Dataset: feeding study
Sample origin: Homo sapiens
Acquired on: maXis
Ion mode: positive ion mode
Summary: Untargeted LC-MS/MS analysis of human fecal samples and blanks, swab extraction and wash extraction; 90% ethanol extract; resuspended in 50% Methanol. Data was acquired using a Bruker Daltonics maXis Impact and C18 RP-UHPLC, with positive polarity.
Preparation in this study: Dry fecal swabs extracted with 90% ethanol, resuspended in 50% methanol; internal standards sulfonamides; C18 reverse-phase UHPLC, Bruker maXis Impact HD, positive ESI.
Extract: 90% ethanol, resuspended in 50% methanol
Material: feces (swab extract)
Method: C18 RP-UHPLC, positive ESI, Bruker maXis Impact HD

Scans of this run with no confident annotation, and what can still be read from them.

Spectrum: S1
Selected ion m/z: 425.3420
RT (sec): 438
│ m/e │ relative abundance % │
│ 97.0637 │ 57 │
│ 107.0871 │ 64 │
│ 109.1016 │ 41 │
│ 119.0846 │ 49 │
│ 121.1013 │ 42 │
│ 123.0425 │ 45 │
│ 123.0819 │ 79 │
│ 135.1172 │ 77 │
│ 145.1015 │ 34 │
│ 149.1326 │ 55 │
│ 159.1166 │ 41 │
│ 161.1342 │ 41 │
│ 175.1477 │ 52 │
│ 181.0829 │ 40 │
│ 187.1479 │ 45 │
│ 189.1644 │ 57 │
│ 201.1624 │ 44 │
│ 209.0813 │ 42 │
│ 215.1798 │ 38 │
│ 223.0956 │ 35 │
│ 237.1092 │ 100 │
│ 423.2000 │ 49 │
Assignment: Ion formula probably C29H45O2+. Confidence 0.79.
Assigned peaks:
- 215.1798: C16H23+
- 201.1624: C15H21+
- 189.1644: C14H21+
- 187.1479: C14H19+
- 175.1477: C13H19+
- 159.1166: C12H15+
- 149.1326: C11H17+
- 145.1015: C11H13+
- 135.1172: C10H15+
- 123.0819: C8H11O+
- 123.0425: C7H7O2+
- 121.1013: C9H13+
- 119.0846: C9H11+
- 109.1016: C8H13+
- 97.0637: C6H9O+

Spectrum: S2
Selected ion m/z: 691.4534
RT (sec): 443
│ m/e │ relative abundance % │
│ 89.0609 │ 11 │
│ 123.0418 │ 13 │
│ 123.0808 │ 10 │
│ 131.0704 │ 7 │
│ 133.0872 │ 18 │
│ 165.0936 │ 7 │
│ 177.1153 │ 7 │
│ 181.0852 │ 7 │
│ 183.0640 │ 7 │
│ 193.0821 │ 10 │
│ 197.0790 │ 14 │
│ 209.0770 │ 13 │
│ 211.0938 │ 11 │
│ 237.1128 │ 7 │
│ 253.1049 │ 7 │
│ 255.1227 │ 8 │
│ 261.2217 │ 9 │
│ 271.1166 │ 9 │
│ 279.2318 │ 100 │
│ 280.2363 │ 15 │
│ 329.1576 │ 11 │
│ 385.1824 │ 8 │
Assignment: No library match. No confident formula. Fragments with one fitting formula: 89.0609 C4H9O2+.

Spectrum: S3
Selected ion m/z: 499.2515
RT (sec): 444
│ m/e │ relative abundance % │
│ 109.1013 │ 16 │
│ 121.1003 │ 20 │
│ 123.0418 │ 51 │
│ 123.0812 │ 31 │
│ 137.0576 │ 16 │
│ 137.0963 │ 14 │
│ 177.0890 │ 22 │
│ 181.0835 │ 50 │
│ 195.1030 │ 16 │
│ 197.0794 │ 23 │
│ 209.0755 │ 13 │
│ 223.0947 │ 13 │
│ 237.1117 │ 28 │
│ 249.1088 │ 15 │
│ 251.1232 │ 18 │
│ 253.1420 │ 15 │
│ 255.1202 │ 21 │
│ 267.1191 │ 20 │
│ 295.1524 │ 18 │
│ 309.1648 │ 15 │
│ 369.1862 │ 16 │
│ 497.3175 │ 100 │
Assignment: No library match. No confident formula. Fragments with one fitting formula: 109.1013 C8H13+.

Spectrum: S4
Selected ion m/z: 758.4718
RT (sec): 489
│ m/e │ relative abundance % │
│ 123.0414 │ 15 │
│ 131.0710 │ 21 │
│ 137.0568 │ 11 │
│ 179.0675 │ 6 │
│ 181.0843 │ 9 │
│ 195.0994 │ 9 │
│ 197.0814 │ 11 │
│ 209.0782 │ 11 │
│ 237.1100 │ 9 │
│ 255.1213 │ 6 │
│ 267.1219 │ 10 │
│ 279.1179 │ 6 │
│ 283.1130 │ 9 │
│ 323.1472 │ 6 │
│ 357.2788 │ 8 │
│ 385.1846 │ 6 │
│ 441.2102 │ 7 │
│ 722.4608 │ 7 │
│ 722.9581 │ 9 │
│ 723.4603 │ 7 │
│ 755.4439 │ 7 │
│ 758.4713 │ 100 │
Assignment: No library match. Candidate ion formulas, none certain: C41H70NNaO8P+ 0.15.

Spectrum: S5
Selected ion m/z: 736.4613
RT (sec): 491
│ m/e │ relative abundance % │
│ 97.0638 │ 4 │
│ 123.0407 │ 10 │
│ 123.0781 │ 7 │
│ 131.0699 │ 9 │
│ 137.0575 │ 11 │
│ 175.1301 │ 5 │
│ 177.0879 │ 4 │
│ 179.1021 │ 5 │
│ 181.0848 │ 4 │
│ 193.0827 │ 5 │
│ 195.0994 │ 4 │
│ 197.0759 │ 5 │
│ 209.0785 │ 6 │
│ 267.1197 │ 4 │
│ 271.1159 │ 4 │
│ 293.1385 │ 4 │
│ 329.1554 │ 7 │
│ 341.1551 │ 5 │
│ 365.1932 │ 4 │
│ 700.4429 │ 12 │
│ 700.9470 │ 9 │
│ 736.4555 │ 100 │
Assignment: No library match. No confident formula. Precursor loses 2 H2O to 700.4429.

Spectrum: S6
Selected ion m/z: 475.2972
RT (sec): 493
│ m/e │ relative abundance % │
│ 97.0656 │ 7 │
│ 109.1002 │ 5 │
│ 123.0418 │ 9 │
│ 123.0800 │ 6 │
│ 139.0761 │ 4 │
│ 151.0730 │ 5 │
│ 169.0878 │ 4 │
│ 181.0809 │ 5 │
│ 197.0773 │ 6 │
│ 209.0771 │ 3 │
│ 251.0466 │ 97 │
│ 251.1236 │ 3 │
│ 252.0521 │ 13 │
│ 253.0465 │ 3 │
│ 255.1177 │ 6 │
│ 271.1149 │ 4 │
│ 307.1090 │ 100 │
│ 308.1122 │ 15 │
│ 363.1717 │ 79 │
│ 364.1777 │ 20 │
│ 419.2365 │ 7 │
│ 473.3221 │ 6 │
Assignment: Likely formula C28H43O4P ([M+H]+, ion C28H44O4P+). Confidence 0.87.
Assigned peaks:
- 419.2365: C24H36O4P+
- 363.1717: C20H28O4P+
- 307.1090: C16H20O4P+
- 255.1177: C20H15+
- 251.0466: C12H12O4P+
- 123.0800: C8H11O+
- 109.1002: C8H13+
- 97.0656: C6H9O+
Structure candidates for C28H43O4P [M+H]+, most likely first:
- bis(2,4-ditert-butylphenyl) hydrogen phosphate, CC(C)(C)c1ccc(OP(=O)(O)Oc2ccc(C(C)(C)C)cc2C(C)(C)C)c(C(C)(C)C)c1 (30%)
- bis(2,6-ditert-butylphenyl) hydrogen phosphate, CC(C)(C)c1cccc(C(C)(C)C)c1OP(=O)(O)Oc1c(C(C)(C)C)cccc1C(C)(C)C (7%)
- CC(C)(C)CC(C)(C)c1ccc(OP(=O)(O)Oc2ccc(C(C)(C)CC(C)(C)C)cc2)cc1 (4%)
- bis(3,5-ditert-butylphenyl) hydrogen phosphate, CC(C)(C)c1cc(OP(=O)(O)Oc2cc(C(C)(C)C)cc(C(C)(C)C)c2)cc(C(C)(C)C)c1 (3%)
- other (56%)

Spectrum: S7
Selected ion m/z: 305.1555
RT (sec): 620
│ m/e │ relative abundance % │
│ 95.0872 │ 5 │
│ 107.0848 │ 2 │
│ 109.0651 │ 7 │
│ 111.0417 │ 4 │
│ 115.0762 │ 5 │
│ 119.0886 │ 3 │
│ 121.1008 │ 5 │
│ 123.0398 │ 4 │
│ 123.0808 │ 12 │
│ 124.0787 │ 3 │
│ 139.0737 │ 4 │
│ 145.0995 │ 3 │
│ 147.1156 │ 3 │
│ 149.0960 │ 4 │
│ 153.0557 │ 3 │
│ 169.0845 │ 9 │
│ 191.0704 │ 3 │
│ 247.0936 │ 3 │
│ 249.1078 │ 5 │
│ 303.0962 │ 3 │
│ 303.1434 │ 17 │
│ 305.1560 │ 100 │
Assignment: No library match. No confident formula.

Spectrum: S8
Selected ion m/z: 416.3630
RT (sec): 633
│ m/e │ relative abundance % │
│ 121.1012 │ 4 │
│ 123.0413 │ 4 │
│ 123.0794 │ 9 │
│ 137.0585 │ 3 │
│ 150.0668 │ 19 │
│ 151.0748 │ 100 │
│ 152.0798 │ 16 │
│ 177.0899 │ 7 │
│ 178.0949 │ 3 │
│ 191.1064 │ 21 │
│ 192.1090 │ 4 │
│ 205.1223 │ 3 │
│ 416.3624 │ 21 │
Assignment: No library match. Candidate ion formulas, none certain: C26H46N3O+ 0.23.

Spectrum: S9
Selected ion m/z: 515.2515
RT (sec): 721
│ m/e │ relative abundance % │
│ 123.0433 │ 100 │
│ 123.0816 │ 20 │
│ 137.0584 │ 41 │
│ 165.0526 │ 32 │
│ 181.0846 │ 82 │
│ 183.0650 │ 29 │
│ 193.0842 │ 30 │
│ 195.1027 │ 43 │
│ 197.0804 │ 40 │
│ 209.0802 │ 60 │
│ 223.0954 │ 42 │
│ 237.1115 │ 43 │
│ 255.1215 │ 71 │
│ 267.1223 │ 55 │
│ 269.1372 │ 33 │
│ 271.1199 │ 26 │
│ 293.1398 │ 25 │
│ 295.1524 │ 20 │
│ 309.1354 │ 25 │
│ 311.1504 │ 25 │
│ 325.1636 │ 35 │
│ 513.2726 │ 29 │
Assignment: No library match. Candidate ion formulas, none certain: C25H39O11+ 0.15. Fragments with one fitting formula: 123.0816 C8H11O+.

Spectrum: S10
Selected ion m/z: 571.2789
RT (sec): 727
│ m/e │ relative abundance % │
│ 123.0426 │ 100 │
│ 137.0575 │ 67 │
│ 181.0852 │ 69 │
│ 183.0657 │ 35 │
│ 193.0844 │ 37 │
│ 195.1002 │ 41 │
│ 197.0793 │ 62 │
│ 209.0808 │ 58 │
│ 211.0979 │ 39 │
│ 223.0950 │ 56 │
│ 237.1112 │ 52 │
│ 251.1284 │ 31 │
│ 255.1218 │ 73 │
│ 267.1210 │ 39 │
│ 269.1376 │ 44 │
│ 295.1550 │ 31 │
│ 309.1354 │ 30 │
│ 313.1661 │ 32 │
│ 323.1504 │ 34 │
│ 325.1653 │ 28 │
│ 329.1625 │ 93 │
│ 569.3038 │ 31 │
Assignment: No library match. Candidate ion formulas, none certain: C28H43O12+ 0.08.

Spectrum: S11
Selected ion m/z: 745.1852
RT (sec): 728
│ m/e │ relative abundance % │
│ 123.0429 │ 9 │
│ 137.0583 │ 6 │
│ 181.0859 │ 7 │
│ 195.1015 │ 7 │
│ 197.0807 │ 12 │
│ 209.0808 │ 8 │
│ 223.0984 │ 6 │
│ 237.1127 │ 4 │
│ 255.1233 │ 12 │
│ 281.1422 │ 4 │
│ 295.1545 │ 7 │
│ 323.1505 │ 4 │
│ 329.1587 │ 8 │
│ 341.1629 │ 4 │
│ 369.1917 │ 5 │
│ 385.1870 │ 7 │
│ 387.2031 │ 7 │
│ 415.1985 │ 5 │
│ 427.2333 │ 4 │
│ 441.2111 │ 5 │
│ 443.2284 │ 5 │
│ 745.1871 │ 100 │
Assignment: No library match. Candidate ion formulas, none certain: C31H37O21+ 0.38.

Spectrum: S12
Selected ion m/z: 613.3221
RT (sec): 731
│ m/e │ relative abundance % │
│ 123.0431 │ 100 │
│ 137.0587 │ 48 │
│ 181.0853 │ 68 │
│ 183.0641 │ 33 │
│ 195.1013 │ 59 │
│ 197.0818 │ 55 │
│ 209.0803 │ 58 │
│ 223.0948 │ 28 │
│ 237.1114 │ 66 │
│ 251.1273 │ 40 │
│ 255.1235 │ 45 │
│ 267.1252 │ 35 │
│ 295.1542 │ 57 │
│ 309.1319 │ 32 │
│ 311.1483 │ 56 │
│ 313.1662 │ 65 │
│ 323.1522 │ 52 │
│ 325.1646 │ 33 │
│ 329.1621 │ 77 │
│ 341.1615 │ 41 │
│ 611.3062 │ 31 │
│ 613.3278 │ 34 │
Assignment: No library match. Candidate ion formulas, none certain: C31H49O12+ 0.31.

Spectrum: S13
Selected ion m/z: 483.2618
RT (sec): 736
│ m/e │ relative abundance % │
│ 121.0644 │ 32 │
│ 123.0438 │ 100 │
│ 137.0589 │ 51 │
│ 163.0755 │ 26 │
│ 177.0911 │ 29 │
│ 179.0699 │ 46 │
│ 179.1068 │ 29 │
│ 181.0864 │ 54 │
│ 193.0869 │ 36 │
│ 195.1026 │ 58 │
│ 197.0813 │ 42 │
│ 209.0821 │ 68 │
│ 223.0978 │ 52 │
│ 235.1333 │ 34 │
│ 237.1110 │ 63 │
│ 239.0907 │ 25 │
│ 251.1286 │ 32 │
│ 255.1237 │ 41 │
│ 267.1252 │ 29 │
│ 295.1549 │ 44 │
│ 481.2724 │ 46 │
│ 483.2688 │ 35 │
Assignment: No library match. Candidate ion formulas, none certain: C25H39O9+ 0.13.

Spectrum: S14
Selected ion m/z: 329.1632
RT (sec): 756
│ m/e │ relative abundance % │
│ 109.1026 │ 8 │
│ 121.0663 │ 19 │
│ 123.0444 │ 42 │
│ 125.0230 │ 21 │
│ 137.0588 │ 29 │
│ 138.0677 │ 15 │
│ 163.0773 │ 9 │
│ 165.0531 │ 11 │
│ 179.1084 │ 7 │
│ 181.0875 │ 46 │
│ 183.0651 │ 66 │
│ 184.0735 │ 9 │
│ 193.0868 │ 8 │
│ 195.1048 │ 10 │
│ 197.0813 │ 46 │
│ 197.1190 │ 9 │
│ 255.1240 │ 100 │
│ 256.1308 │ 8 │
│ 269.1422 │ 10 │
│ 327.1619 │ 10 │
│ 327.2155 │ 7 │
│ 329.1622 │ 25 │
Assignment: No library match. Candidate ion formulas, none certain: C15H26N2O4P+ 0.17. Fragments with one fitting formula: 109.1026 C8H13+.

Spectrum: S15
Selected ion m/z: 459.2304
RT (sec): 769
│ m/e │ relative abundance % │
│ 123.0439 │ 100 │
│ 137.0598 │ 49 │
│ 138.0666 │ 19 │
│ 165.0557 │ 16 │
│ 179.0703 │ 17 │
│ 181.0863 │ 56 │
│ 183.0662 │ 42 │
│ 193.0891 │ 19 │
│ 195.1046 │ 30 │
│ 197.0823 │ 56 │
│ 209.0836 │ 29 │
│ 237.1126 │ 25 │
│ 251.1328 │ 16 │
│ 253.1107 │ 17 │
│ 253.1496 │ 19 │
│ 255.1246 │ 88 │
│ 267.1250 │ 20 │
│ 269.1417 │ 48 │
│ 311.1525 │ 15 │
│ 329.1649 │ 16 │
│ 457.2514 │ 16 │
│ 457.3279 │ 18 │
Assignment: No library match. Candidate ion formulas, none certain: C25H35N2O4S+ 0.10.

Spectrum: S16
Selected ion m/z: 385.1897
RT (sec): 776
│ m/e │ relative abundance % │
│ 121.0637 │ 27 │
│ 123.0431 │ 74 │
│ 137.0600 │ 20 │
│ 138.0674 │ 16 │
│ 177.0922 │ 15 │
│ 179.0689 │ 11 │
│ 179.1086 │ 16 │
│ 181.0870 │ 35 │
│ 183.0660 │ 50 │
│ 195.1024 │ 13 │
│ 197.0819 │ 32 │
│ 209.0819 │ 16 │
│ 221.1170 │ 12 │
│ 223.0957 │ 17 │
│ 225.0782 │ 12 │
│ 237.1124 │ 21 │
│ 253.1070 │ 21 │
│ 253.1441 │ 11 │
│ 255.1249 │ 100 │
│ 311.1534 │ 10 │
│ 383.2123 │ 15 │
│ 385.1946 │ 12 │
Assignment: Likely calcium adduct ion: CaC17H33N2O3S+. Confidence 0.59.

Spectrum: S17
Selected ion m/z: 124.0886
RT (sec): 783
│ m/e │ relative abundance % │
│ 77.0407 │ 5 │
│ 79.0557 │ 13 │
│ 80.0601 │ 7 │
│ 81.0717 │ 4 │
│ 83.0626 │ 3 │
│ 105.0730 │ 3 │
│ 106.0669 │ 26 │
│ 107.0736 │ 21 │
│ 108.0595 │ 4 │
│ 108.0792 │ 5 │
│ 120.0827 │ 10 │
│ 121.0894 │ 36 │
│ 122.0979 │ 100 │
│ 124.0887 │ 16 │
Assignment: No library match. No confident formula. Fragments with one fitting formula: 79.0557 C6H7+.
